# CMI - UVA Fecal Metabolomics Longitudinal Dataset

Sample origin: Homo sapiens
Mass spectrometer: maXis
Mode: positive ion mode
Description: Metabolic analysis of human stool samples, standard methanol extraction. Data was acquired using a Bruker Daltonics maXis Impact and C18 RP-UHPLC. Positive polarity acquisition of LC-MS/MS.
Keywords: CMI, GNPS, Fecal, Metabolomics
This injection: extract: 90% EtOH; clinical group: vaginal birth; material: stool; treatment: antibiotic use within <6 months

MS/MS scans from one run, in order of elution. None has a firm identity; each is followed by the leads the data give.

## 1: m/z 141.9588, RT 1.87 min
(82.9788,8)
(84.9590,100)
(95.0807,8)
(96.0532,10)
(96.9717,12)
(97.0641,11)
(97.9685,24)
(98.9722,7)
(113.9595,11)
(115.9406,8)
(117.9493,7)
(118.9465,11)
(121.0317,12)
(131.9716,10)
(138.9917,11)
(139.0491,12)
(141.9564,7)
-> Best ion formula, uncertain: C4NO3S+. Another ion of the same compound would help confirm this. Some main peaks are unassigned, so the spectrum may be mixed.

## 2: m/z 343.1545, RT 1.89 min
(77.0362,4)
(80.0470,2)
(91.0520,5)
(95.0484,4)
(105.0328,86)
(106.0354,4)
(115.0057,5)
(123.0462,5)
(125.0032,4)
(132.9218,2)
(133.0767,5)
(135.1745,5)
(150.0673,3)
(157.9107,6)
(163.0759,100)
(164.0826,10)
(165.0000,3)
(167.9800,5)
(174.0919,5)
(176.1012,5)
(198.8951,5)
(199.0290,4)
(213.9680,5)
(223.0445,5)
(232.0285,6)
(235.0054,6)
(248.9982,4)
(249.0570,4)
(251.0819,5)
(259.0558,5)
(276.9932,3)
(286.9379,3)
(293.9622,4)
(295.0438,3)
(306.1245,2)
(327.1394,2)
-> [M+H]+ of C20H22O5; a weak lead is Di(propylene glycol) dibenzoate, CC(COCC(C)OC(=O)c1ccccc1)OC(=O)c1ccccc1 or something close to it. This scan alone may not settle the call. Confidence 0.69.
Chance of each structure for C20H22O5 [M+H]+: Di(propylene glycol) dibenzoate, CC(COCC(C)OC(=O)c1ccccc1)OC(=O)c1ccccc1: 39%; 3-(2-benzoyloxypropoxy)propyl benzoate, CC(COCCCOC(=O)c1ccccc1)OC(=O)c1ccccc1: 12%; 2-(2-benzoyloxypropoxy)propyl benzoate, CC(COC(=O)c1ccccc1)OCC(C)OC(=O)c1ccccc1: 6%; other: 43%
Peaks: 105.0328 C7H5O+; 163.0759 C10H11O2+ (loss of C10H12O3); 164.0826 C10H12O2+•

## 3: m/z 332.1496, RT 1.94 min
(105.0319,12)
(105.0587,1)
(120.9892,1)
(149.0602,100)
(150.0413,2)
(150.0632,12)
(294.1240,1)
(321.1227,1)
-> [M+NH4]+ of C18H18O5: Diethylene glycol dibenzoate, O=C(OCCOCCOC(=O)c1ccccc1)c1ccccc1. This scan alone may not settle the call. Confidence 0.91.
Chance of each structure for C18H18O5 [M+NH4]+: Diethylene glycol dibenzoate, O=C(OCCOCCOC(=O)c1ccccc1)c1ccccc1: 91%; other: 9%
Peaks: 149.0602 C9H9O2+ (loss of C9H13NO3)

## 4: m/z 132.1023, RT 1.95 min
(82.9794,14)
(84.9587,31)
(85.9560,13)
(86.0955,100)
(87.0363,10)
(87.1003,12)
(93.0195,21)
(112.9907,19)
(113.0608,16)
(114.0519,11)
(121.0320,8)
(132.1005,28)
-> Composition C6H14NO2+; not identified further. This scan alone may not settle the call.

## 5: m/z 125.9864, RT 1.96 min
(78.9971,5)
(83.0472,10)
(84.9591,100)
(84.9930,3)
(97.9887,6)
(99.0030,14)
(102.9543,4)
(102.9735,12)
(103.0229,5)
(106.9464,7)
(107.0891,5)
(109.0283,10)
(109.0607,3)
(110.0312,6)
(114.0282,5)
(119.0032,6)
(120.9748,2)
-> Reads as inorganic or metal-containing ion. This scan alone may not settle the call. Confidence 0.78.

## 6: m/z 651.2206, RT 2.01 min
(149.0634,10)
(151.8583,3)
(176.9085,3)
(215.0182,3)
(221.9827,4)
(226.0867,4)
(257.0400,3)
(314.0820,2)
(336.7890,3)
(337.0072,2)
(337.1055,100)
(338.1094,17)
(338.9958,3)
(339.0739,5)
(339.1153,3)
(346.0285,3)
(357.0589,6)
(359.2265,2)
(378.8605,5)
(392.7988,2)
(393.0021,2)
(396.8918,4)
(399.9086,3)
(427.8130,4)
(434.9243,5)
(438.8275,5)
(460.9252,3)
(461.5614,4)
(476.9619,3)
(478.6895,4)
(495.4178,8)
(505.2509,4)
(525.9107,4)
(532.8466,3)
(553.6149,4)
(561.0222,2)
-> Best ion formula, uncertain: C36H36NaO10+. Confidence 0.57.

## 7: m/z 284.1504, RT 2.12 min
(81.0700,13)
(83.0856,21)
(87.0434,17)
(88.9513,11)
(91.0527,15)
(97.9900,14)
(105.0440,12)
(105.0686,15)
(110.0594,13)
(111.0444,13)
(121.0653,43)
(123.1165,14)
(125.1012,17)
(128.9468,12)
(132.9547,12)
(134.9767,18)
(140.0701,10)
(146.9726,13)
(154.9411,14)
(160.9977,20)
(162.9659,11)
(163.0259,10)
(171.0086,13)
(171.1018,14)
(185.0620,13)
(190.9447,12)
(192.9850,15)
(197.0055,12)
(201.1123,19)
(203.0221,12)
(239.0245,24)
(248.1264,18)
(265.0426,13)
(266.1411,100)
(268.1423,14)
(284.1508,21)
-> Best ion formula, uncertain: C14H22NO5+.

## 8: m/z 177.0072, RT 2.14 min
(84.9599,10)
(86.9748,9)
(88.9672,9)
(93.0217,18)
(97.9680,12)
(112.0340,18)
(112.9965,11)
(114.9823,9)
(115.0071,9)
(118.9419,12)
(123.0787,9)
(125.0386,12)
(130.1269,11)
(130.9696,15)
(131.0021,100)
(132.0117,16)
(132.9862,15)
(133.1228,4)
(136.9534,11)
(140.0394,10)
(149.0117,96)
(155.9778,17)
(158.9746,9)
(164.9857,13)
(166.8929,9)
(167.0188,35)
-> Precursor loses CO to 149.0117, CH2O2 to 131.0021.

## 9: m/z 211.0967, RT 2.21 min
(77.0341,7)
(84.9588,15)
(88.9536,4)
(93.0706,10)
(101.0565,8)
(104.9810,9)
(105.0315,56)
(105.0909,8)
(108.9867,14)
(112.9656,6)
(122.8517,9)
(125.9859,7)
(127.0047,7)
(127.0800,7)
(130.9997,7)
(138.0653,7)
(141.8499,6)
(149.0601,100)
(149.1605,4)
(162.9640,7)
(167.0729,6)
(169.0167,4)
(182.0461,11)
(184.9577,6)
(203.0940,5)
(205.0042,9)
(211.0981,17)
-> C11H15O4+; most likely C11H14O4 as [M+H]+. No structure assigned. Confidence 0.81.
Chance of each structure for C11H14O4 [M+H]+: 2-(2-Hydroxyethoxy)ethyl benzoate, O=C(OCCOCCO)c1ccccc1: 38%; other: 62%
Peaks: 93.0706 C7H9+ (loss of C4H6O4); 149.0601 C9H9O2+ (loss of C2H6O2); 211.0981 C11H15O4+ precursor

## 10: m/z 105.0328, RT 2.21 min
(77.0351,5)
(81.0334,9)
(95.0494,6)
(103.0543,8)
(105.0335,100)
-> Best ion formula, uncertain: C7H5O+. This scan alone may not settle the call.

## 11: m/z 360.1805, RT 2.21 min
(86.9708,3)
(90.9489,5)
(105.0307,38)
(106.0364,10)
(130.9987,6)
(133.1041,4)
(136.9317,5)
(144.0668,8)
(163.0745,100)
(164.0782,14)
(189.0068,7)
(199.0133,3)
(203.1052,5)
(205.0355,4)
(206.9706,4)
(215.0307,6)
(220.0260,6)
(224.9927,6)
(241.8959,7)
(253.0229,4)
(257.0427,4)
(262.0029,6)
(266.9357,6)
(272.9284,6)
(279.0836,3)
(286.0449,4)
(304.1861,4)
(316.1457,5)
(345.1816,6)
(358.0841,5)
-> Composition C20H26NO5+; not identified further. This scan alone may not settle the call. Confidence 0.92.
Peaks: 163.0745 C10H11O2+ (loss of C10H15NO3); 203.1052 C13H15O2+ (loss of C7H11NO3)

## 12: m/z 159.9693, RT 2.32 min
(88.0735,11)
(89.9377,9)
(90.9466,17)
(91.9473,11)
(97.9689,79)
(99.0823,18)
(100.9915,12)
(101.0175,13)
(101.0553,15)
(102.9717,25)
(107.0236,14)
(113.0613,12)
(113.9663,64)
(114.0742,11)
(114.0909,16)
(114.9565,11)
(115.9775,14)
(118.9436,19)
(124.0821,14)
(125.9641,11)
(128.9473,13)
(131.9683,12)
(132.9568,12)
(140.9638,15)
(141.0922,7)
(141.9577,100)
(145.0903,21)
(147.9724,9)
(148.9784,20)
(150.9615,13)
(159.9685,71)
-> Best ion formula, uncertain: C4H2NO4S+. This scan alone may not settle the call.

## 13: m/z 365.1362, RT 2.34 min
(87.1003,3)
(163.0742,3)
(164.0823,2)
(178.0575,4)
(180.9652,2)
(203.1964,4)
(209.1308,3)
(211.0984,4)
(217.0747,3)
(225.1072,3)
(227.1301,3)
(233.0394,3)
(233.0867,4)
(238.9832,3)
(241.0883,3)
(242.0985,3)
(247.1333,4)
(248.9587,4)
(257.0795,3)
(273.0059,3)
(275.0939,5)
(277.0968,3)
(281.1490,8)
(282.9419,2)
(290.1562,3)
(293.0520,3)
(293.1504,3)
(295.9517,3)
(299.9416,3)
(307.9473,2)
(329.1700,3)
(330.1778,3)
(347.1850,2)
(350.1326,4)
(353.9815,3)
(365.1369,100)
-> Best ion formula, uncertain: C20H22NaO5+. This scan alone may not settle the call.

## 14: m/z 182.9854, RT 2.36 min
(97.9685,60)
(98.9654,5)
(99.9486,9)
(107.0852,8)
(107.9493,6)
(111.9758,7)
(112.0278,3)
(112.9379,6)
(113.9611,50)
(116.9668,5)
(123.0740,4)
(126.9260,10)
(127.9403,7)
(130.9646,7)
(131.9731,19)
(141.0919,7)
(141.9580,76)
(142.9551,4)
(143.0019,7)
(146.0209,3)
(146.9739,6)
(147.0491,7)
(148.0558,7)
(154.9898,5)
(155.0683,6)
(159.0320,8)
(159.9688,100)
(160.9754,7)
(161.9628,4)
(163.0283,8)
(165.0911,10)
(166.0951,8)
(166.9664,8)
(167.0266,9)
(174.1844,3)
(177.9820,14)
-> Reads as inorganic or metal-containing ion. Confidence 0.80.

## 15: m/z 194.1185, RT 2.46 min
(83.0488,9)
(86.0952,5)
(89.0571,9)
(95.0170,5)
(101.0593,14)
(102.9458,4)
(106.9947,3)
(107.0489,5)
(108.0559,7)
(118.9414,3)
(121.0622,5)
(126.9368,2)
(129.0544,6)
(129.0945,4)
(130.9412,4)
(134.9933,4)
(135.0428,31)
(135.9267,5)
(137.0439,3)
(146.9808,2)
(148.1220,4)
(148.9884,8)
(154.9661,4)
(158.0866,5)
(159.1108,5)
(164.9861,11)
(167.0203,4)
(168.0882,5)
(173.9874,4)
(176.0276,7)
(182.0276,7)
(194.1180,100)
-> Best ion formula, uncertain: C11H16NO2+.
